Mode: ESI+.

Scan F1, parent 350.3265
81.0702 15 C6H9+
89.0598 35
93.0699 11 C7H9+
95.0856 18 C7H11+
107.0855 11 C8H11+
109.1012 10 C8H13+
121.1012 11 C9H13+
133.0862 10
135.1167 10 C10H15+
151.0967 25 C6H15O4+
227.2007 100
305.2682 9 C17H37O4+ (C2H7N lost)
315.2679 9
333.2791 22
Result: Likely formula C19H40O4 ([M+NH4]+, ion C19H44NO4+). (p = 0.78). RT = 10.6 min

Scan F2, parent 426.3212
135.1170 14 C10H15+
153.1277 9 C10H17O+
163.0755 8 C10H11O2+
175.1118 5 C12H15O+
231.1593 35 C12H23O4+
261.1852 76
317.2114 56
349.2378 100 C21H33O4+ (C3H11NO lost)
Result: Ion formula probably C24H44NO5+. (p = 0.65). RT = 10.9 min

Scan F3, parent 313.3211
81.0700 12 C6H9+
91.0543 12 C7H7+
95.0856 19 C7H11+
107.0856 11 C8H11+
109.1014 13 C8H13+
142.1593 44 C9H20N+
149.0234 11
159.0808 12
171.1170 11
172.1697 58 C10H22NO+
193.0859 21
263.2023 14
268.2638 10 C17H34NO+ (C2H7N lost)
313.3219 100 C19H41N2O+ precursor
Result: Likely formula C19H40N2O ([M+H]+, ion C19H41N2O+). Class: Carboxylic acids and derivatives. A better scan would help confirm this. (p = 0.90). RT = 10.5 min

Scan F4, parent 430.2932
81.0701 5 C6H9+
83.0857 4 C6H11+
95.0856 8 C7H11+
101.0598 5 C5H9O2+
109.1013 8 C8H13+
189.1638 8 C14H21+
199.0730 9 C11H12NaO2+
299.1624 8 C17H24NaO3+
311.2947 100 C20H39O2+
357.1464 13
Result: Ion formula probably C24H41NNaO4+. Another ion of the same compound would help confirm this. (p = 0.82). RT = 10.4 min

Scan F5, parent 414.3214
85.1013 17 C6H13+
89.0598 44
93.0700 9 C7H9+
121.0649 63 C8H9O+
133.0860 22
147.0805 5 C10H11O+
165.0911 43 C10H13O2+
177.1123 6
209.1173 12 C12H17O3+
221.1539 5 C14H21O2+
226.1803 17 C13H24NO2+
238.1803 7 C14H24NO2+
271.1542 100 C14H23O5+
397.2952 8 C23H41O5+ (NH3 lost)
Result: Likely formula C23H40O5 ([M+NH4]+, ion C23H44NO5+). (p = 0.99). RT = 10.6 min.
Structure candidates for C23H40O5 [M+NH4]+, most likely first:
- CCCCCCC(C)(C)c1ccc(OCCOCCOCCOCCO)cc1 30%
- none of these 70%

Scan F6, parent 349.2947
85.1013 22 C6H13+
89.0598 100
107.0704 5 C4H11O3+
133.0860 36
151.0966 9 C6H15O4+
177.1127 6
195.1230 19 C8H19O5+
247.1693 12
349.2978 6 C19H41O5+ precursor
Result: Tentatively 2-[2-[2-(2-undecoxyethoxy)ethoxy]ethoxy]ethanol, CCCCCCCCCCCOCCOCCOCCOCCO or a related isomer (C19H40O5, [M+H]+). Class: Organooxygen compounds. (p = 0.54). RT = 10.5 min.
Structure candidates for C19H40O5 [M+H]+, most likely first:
- 2-[2-[2-(2-undecoxyethoxy)ethoxy]ethoxy]ethanol, CCCCCCCCCCCOCCOCCOCCOCCO 54%
- 2-[2-[2-[2-(3-methyldecoxy)ethoxy]ethoxy]ethoxy]ethanol, CCCCCCCC(C)CCOCCOCCOCCOCCO 5%
- none of these 41%

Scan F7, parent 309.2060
81.0700 8 C6H9+
111.0441 14 C6H7O2+
135.1168 5 C10H15+
137.0597 100 C8H9O2+
147.1168 7 C11H15+
149.0962 5 C10H13O+
161.0962 7 C11H13O+
175.1118 6 C12H15O+
203.1795 11 C15H23+
213.1638 5 C16H21+ (C2H8O4 lost)
231.1744 16 C16H23O+ (C2H6O3 lost)
249.1850 15 C16H25O2+ (C2H4O2 lost)
277.1799 60 C17H25O3+ (CH4O lost)
295.1905 23 C17H27O4+ (CH2 lost)
Result: Likely formula C18H28O4 ([M+H]+, ion C18H29O4+). (p = 0.80). RT = 10.6 min

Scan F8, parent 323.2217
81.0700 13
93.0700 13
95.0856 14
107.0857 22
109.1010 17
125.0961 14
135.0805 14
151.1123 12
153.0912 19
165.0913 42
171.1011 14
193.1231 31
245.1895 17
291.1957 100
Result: Mass differences fit CH4O to 291.1957. Low-mass fragments fit 165.0913 C10H13O2+, 153.0912 C9H13O2+, 151.1123 C10H15O+, 135.0805 C9H11O+, 125.0961 C8H13O+, 109.1010 C8H13+, 107.0857 C8H11+, 95.0856 C7H11+, 93.0700 C7H9+, 81.0700 C6H9+. RT = 10.7 min

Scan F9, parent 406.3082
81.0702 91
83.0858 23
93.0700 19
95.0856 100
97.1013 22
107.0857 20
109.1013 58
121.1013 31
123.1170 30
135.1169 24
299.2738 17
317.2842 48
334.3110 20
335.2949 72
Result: Low-mass fragments fit 135.1169 C10H15+, 123.1170 C9H15+, 121.1013 C9H13+, 109.1013 C8H13+, 107.0857 C8H11+, 97.1013 C7H13+, 95.0856 C7H11+, 93.0700 C7H9+, 83.0858 C6H11+, 81.0702 C6H9+. Tentative formulas, best first: C21H45NO4P+ (92% of fragment height). RT = 10.4 min

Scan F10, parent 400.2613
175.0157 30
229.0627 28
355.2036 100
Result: Mass differences fit C2H7N to 355.2036. Tentative formulas, best first: C21H39NO4P+ (100% of fragment height). If right, neutral C21H38NO4P, [M+H]+. Under C21H39NO4P+: fragments: 355.2036 C19H32O4P+, 229.0627 C10H14O4P+, 175.0157 C6H8O4P+. RT = 10.7 min

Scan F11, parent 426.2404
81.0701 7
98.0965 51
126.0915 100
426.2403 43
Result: Tentative formulas, best first: C22H37NO5P+ (100% of fragment height). If right, neutral C22H36NO5P, [M+H]+. Under C22H37NO5P+: fragment formulas: 126.0915 C7H12NO+, 98.0965 C6H12N+, 81.0701 C6H9+. RT = 10.6 min

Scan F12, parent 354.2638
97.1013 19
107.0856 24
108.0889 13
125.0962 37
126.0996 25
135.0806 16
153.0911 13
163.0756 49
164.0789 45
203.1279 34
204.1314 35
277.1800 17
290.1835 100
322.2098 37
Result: Likely formula C20H32O4 ([M+NH4]+, ion C20H36NO4+). Some main peaks are unassigned, so the spectrum may be mixed. RT = 10.6 min

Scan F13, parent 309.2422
79.0544 15 C6H7+
81.0701 22 C6H9+
93.0700 24 C7H9+
95.0492 16 C6H7O+
95.0855 12 C7H11+
105.0700 14 C8H9+
107.0856 20 C8H11+
109.1011 13 C8H13+
125.0963 15 C8H13O+
133.1012 16 C10H13+
147.1170 14 C11H15+
151.1118 28 C10H15O+
161.1327 18 C12H17+
277.2165 100 C18H29O2+ (CH4O lost)
Result: Likely the lipid FA 18:3;O methyl ester (C19H32O3, [M+H]+). (p = 0.75). RT = 10.8 min

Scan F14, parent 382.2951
89.0598 17
90.0631 7
133.0860 6
221.1539 100 C14H21O2+
249.1852 50 C16H25O2+
305.2114 9 C19H29O3+ (C3H11NO lost)
337.2373 6 C20H33O4+ (C2H7N lost)
365.3169 13
Result: Likely formula C22H36O4 ([M+NH4]+, ion C22H40NO4+). (p = 0.85). RT = 10.8 min

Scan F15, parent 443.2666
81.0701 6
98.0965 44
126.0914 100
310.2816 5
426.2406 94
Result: Mass differences fit NH3 to 426.2406. Low-mass fragments fit 126.0914 C7H12NO+, 98.0965 C6H12N+, 81.0701 C6H9+. Tentative formulas, best first: C27H36N2NaO2+ (90% of fragment height); C23H40ClN2O4+ (92% of fragment height). RT = 10.5 min

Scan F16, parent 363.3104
85.1014 4 C6H13+
89.0599 21
95.0493 4 C6H7O+
119.0857 4 C9H11+
131.0857 9 C10H11+
133.1013 100 C10H13+
145.1011 5 C11H13+
147.0805 6
173.0962 7
185.1327 4
195.1229 5 C8H19O5+
211.1120 4
345.2487 5
Result: Likely 3,6,9,12-Tetraoxatetracosan-1-ol, CCCCCCCCCCCCOCCOCCOCCOCCO or a close isomer (C20H42O5, [M+H]+). Class: Organooxygen compounds. (p = 0.74). RT = 10.8 min.
Structure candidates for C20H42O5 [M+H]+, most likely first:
- 3,6,9,12-Tetraoxatetracosan-1-ol, CCCCCCCCCCCCOCCOCCOCCOCCO 22%
- none of these 78%

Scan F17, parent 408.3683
85.1013 10 C6H13+
89.0598 99
99.0805 17 C6H11O+
111.1167 5 C8H15+
131.0858 9 C10H11+
133.0862 48
133.1012 60 C10H13+
149.0964 7 C10H13O+
173.0956 6
177.1124 13
195.1229 48 C8H19O5+
257.2481 10
363.3112 100 C20H43O5+ (C2H7N lost)
408.3690 14 C22H50NO5+ precursor
Result: Likely formula C22H46O5 ([M+NH4]+, ion C22H50NO5+). (p = 0.77). RT = 10.8 min.
Structure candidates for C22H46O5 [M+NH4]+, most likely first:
- 2-[2-[2-(2-tetradecoxyethoxy)ethoxy]ethoxy]ethanol, CCCCCCCCCCCCCCOCCOCCOCCOCCO 52%
- none of these 48%

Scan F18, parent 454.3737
81.0701 5 C6H9+
83.0858 4 C6H11+
85.1013 20 C6H13+
89.0598 100 C4H9O2+
95.0857 5 C7H11+
97.1012 5 C7H13+
109.1010 4 C8H13+
133.0860 61 C6H13O3+
177.1122 17 C8H17O4+
239.1478 5
243.2319 7 C15H31O2+
283.1751 21 C12H27O7+
356.2307 8
437.3477 24 C23H49O7+ (NH3 lost)
Result: Tentatively CCCCCCCCCCCOCCOCCOCCOCCOCCOCCO or a related isomer (C23H48O7, [M+NH4]+). Class: Organooxygen compounds. (p = 0.65). RT = 10.5 min.
Structure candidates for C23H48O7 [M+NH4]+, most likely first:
- CCCCCCCCCCCOCCOCCOCCOCCOCCOCCO 65%
- none of these 35%

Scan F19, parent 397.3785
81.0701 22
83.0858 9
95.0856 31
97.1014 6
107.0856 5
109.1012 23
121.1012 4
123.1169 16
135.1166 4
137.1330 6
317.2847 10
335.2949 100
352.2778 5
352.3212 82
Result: Mass differences fit C2H7N to 352.3212. Low-mass fragments fit 137.1330 C10H17+, 123.1169 C9H15+, 109.1012 C8H13+, 97.1014 C7H13+, 95.0856 C7H11+, 83.0858 C6H11+, 81.0701 C6H9+. Tentative formulas, best first: C24H49N2O2+ (72% of fragment height). RT = 10.9 min

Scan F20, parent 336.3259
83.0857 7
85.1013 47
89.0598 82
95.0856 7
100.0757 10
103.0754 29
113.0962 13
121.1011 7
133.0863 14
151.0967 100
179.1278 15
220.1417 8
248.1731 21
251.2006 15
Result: Ion formula probably C22H42NO+. This spectrum alone may not be enough to confirm it. Some main peaks are unassigned, so the spectrum may be mixed. RT = 10.8 min

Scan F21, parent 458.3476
85.1014 28 C6H13+
89.0598 93
93.0700 13 C7H9+
95.0856 6 C7H11+
121.0649 87 C8H9O+
133.0860 67
147.0806 12 C10H11O+
165.0912 55 C10H13O2+
177.1125 10
209.1174 22 C12H17O3+
247.2057 21 C17H27O+
291.2319 23
315.1805 100 C16H27O6+
441.3207 27 C25H45O6+ (NH3 lost)
Result: Tentatively CCCCCCCCCc1ccc(OCCOCCOCCOCCOCCO)cc1 or a related isomer (C25H44O6, [M+NH4]+). Class: Benzene and substituted derivatives. (p = 0.51). RT = 10.6 min.
Structure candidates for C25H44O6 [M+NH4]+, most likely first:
- CCCCCCC(C)(C)c1ccc(OCCOCCOCCOCCOCCO)cc1 28%
- CCCCCCCCCc1ccc(OCCOCCOCCOCCOCCO)cc1 14%
- none of these 58%

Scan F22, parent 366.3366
81.0701 42 C6H9+
85.1014 25 C6H13+
89.0598 57
95.0856 43 C7H11+
109.1013 27 C8H13+
117.0547 27
121.1013 16 C9H13+
133.0860 32
195.1228 31
303.2684 33 C21H35O+ (C2H9NO lost)
331.2630 28
334.3108 41 C22H40NO+ (CH4O lost)
349.2723 100
366.3354 52 C23H44NO2+ precursor
Result: Ion formula probably C23H44NO2+. Another ion of the same compound would help confirm this. (p = 0.67). RT = 10.5 min

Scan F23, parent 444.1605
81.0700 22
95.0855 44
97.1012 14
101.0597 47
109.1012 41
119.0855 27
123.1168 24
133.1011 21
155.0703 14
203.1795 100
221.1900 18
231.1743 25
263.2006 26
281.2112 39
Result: Low-mass fragments fit 155.0703 C8H11O3+, 133.1011 C10H13+, 123.1168 C9H15+, 119.0855 C9H11+, 109.1012 C8H13+, 101.0597 C5H9O2+, 97.1012 C7H13+, 95.0855 C7H11+, 81.0700 C6H9+. Tentative formulas, best first: C20H31NO6PS+ (100% of fragment height). RT = 10.5 min

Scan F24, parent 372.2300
85.1012 5 C6H13+
95.0855 5 C7H11+
175.0156 38 C6H8O4P+
229.0627 34 C10H14O4P+
291.1873 10
323.2125 33
355.2035 100 C19H32O4P+ (NH3 lost)
Result: Ion formula probably C19H35NO4P+. Another ion of the same compound would help confirm this. (p = 0.89). RT = 10.7 min

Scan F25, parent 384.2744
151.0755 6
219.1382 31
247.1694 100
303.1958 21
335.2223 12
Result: Ion formula C21H38NO5+; adduct and structure open. Another ion of the same compound would help confirm this. Some main peaks are unassigned, so the spectrum may be mixed. RT = 10.6 min

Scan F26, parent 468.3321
89.0598 100
133.0861 72
143.0705 7 C7H11O3+
177.1124 20
195.1232 5 C8H19O5+
239.1488 4 C10H23O6+
283.1755 78
433.2950 7 C26H41O5+ (H2O + NH3 lost)
Result: Ion formula probably C26H46NO6+. (p = 0.67). RT = 10.7 min

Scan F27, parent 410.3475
85.1013 21 C6H13+
89.0598 100
133.0860 55
151.0967 4 C6H15O4+
177.1123 10
195.1228 6 C8H19O5+
239.1491 28 C10H23O6+
243.2318 5
309.2790 5 C20H37O2+
393.3214 30 C21H45O6+ (NH3 lost)
Result: Tentatively 2-[2-[2-[2-(2-undecoxyethoxy)ethoxy]ethoxy]ethoxy]ethanol, CCCCCCCCCCCOCCOCCOCCOCCOCCO or a related isomer (C21H44O6, [M+NH4]+). Class: Organooxygen compounds. (p = 0.66). RT = 10.5 min.
Structure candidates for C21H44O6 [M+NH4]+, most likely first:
- 2-[2-[2-[2-(2-undecoxyethoxy)ethoxy]ethoxy]ethoxy]ethanol, CCCCCCCCCCCOCCOCCOCCOCCOCCO 66%
- CC(C)CCCCCCCCOCCOCCOCCOCCOCCO 5%
- none of these 29%

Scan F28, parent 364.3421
85.1014 21 C6H13+
89.0599 100
90.0631 16
97.1013 5 C7H13+
107.0704 5 C4H11O3+
133.0861 27
133.1015 13 C10H13+
134.0895 8
134.1043 5
151.0966 38 C6H15O4+
195.1222 6
319.2847 28 C18H39O4+ (C2H7N lost)
346.2442 4
347.2585 9
Result: Tentatively 2-[2-(2-tetradecoxyethoxy)ethoxy]ethanol, CCCCCCCCCCCCCCOCCOCCOCCO or a related isomer (C20H42O4, [M+NH4]+). Class: Organooxygen compounds. (p = 0.51). RT = 10.8 min.
Structure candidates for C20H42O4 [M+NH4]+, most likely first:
- 2-[2-(2-tetradecoxyethoxy)ethoxy]ethanol, CCCCCCCCCCCCCCOCCOCCOCCO 51%
- none of these 49%

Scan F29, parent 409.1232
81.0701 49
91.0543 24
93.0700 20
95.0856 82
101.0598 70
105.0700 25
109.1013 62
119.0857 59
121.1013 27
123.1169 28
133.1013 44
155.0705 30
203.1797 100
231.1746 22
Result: Low-mass fragments fit 155.0705 C8H11O3+, 133.1013 C10H13+, 123.1169 C9H15+, 121.1013 C9H13+, 119.0857 C9H11+, 109.1013 C8H13+, 105.0700 C8H9+, 101.0598 C5H9O2+, 95.0856 C7H11+, 93.0700 C7H9+, 91.0543 C7H7+, 81.0701 C6H9+. Often a marker: 91.0543 (benzyl or tropylium); isomers are possible. Tentative formulas, best first: C21H26ClO4S+ (100% of fragment height). RT = 10.5 min

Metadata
Source given for the study: Ocean Environmental Samples
MS platform: Q Exactive
Method: Q Exactive LC-MS
Project: 220420 PlumesBlooms EnvMetabOrbi
Keywords: Ocean
Accession: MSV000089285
